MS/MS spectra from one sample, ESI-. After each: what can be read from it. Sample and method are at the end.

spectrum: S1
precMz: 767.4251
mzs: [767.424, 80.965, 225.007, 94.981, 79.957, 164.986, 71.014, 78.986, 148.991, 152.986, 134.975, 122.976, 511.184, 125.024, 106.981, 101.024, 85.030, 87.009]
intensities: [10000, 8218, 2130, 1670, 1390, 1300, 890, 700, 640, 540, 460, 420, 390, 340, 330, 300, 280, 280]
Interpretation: A weak lead: SQDG 28:1;O2, C37H68O14S, [M-H]-. Confidence 0.78. Energy setting: 27.5.
Peaks: 71.014 C3H3O2- | 78.986 CH3O2S- | 80.965 HO3S- | 94.981 CH3O3S- | 106.981 C2H3O3S- | 122.976 C2H3O4S- | 125.024 C6H5O3- | 134.975 C3H3O4S- | 148.991 C4H5O4S- | 152.986 C3H5O5S- | 164.986 C4H5O5S- | 225.007 C6H9O7S- | 767.424 C37H67O14S- (precursor)

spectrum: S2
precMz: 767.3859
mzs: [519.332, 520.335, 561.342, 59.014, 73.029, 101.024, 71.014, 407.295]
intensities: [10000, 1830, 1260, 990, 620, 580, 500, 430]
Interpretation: Low-mass fragments fit 101.024 C4H5O3-, 73.029 C3H5O2-, 59.014 C2H3O2-. Formula: undetermined. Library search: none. Energy setting: 27.5.

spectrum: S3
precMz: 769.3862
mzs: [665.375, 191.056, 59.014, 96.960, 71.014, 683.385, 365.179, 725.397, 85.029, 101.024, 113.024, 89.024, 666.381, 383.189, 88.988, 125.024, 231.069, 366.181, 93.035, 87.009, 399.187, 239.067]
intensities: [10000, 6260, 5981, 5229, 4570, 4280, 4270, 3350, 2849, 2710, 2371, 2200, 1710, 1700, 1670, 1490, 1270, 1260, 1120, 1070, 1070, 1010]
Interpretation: Likely formula C35H62O18 ([M-H]-, ion C35H61O18-). Confidence 0.83. Energy setting: 27.5.
Peaks: 59.014 C2H3O2- | 71.014 C3H3O2- | 85.029 C4H5O2- | 87.009 C3H3O3- | 88.988 C2HO4- | 89.024 C3H5O3- | 93.035 C6H5O- | 101.024 C4H5O3- | 113.024 C5H5O3- | 125.024 C6H5O3- | 191.056 C7H11O6- | 399.187 C16H31O11- | 665.375 C32H57O14- | 683.385 C32H59O15- (loss of C3H2O3) | 725.397 C34H61O16- (loss of CO2)

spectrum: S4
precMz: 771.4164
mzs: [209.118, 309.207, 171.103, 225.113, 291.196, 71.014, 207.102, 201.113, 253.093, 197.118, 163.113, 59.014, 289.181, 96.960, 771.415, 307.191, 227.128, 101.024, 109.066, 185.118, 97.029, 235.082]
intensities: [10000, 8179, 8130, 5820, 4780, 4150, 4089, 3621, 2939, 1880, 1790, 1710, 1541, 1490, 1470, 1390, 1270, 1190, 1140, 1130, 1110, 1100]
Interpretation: Tentative composition C39H63O15-. Confidence 0.59. Energy setting: 27.5.
Peaks: 59.014 C2H3O2- | 71.014 C3H3O2- | 97.029 C5H5O2- | 101.024 C4H5O3- | 109.066 C7H9O- | 163.113 C11H15O- | 171.103 C9H15O3- | 185.118 C10H17O3- | 197.118 C11H17O3- | 201.113 C10H17O4- | 207.102 C12H15O3- | 209.118 C12H17O3- | 225.113 C12H17O4- | 235.082 C9H15O7- | 253.093 C9H17O8- | 289.181 C18H25O3- | 291.196 C18H27O3- | 309.207 C18H29O4- | 771.415 C39H63O15- (precursor)

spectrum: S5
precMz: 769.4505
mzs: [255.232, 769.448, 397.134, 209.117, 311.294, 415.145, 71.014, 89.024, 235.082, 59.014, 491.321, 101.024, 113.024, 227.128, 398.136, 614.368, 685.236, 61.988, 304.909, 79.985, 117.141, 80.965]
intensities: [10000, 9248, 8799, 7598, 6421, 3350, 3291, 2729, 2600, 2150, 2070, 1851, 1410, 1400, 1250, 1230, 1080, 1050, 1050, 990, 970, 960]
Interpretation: Low-mass fragments fit 113.024 C5H5O3-, 101.024 C4H5O3-, 89.024 C3H5O3-, 71.014 C3H3O2-, 59.014 C2H3O2-. Often a marker: 89.024 (lactate); isomers are possible. Formula: undetermined. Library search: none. Energy setting: 27.5.

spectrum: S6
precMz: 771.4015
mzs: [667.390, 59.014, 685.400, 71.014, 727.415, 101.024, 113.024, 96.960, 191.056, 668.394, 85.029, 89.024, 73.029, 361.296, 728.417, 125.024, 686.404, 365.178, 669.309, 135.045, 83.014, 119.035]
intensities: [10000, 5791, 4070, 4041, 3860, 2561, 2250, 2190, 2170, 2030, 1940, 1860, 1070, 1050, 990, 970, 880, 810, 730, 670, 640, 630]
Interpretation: Likely formula C35H64O18 ([M-H]-, ion C35H63O18-). Confidence 0.80. Energy setting: 27.5.
Peaks: 59.014 C2H3O2- | 71.014 C3H3O2- | 73.029 C3H5O2- | 83.014 C4H3O2- | 85.029 C4H5O2- | 89.024 C3H5O3- | 101.024 C4H5O3- | 113.024 C5H5O3- | 119.035 C4H7O4- | 125.024 C6H5O3- | 135.045 C8H7O2- | 191.056 C7H11O6- | 361.296 C20H41O5- | 667.390 C32H59O14- | 727.415 C34H63O16- (loss of CO2)

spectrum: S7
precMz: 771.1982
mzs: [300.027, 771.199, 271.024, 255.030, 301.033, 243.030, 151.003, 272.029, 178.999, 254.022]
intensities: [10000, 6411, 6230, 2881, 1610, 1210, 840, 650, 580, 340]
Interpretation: Tentatively CC1OC(OCC2OC(Oc3c(-c4ccc(O)c(O)c4)oc4cc(O)cc(O)c4c3=O)C(O)C(O)C2OC2OC(CO)C(O)C(O)C2O)C(O)C(O)C1O or a related isomer (C33H40O21, [M-H]-). Confidence 0.53. Energy setting: 27.5.
Peaks: 243.030 C13H7O5- | 300.027 C15H8O7-• | 771.199 C33H39O21- (precursor)
Candidates for C33H40O21 [M-H]-, with the chance of each: quercetin-3-O-glc-1-3-rham-1-6-glucoside, CC1OC(OCC2OC(Oc3c(-c4ccc(O)c(O)c4)oc4cc(O)cc(O)c4c3=O)C(O)C(O)C2O)C(O)C(OC2OC(CO)C(O)C(O)C2O)C1O, p=19% | Peruvianoside III, CC1OC(OCC2OC(Oc3c(-c4ccc(O)c(O)c4)oc4cc(O)cc(O)c4c3=O)C(OC3OC(CO)C(O)C(O)C3O)C(O)C2O)C(O)C(O)C1O, p=17% | Quercetin 3-(2G-rhamnosylgentiobioside), CC1OC(OC2C(Oc3c(-c4ccc(O)c(O)c4)oc4cc(O)cc(O)c4c3=O)OC(COC3OC(CO)C(O)C(O)C3O)C(O)C2O)C(O)C(O)C1O, p=7% | CC1OC(OCC2OC(Oc3c(-c4ccc(O)c(O)c4)oc4cc(O)cc(O)c4c3=O)C(O)C(O)C2OC2OC(CO)C(O)C(O)C2O)C(O)C(O)C1O, p=3% | something else, p=54%

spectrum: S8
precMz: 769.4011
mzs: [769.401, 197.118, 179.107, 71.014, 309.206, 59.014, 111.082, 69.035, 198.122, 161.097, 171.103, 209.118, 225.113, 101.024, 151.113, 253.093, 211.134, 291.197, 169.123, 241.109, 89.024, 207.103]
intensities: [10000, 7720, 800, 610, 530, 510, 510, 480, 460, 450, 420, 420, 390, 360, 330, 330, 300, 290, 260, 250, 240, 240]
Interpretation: Low-mass fragments fit 171.103 C9H15O3-, 161.097 C11H13O-, 111.082 C7H11O-, 71.014 C3H3O2-, 69.035 C4H5O-, 59.014 C2H3O2-. Formula: undetermined. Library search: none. Energy setting: 27.5.

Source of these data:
Source given for the study: Coffea arabica
Mass spectrometer: Q Exactive
Study: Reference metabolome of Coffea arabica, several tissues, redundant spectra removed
